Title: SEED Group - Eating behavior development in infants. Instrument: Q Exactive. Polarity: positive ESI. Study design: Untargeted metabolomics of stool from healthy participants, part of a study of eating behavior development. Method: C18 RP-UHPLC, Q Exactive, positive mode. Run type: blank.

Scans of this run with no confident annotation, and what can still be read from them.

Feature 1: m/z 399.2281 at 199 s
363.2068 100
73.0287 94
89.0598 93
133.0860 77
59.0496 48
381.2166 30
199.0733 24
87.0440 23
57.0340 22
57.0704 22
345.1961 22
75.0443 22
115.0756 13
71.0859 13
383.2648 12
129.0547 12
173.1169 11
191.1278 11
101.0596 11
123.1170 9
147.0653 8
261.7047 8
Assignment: Likely formula C23H30N2O4 ([M+H]+, ion C23H31N2O4+).
Annotated peaks: 381.2166: C23H29N2O3+ (H2O lost); 363.2068: C23H27N2O2+ (2 H2O lost); 345.1961: C23H25N2O+ (3 H2O lost); 191.1278: C9H19O4+; 173.1169: C9H17O3+; 147.0653: C6H11O4+; 129.0547: C6H9O3+; 123.1170: C9H15+; 115.0756: C6H11O2+; 101.0596: C5H9O2+; 87.0440: C4H7O2+; 75.0443: C3H7O2+; 73.0287: C3H5O2+; 71.0859: C5H11+; 59.0496: C3H7O+; 57.0704: C4H9+; 57.0340: C3H5O+

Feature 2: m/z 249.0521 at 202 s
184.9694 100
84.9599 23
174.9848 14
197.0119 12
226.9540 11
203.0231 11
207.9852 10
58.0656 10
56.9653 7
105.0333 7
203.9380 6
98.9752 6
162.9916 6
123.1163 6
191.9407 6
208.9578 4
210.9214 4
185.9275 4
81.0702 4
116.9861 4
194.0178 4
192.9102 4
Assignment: Ion formula probably C14H10NaO3+. Much of the strong signal is not assigned to this ion.

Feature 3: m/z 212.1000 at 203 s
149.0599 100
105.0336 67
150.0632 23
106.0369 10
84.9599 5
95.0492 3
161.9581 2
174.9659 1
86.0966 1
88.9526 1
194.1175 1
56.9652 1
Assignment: [M+H]+ of C11H14O4, probably 2-(2-Hydroxyethoxy)ethyl benzoate, O=C(OCCOCCO)c1ccccc1. Class: Benzene and substituted derivatives. The selected precursor is its M+1 isotope peak.
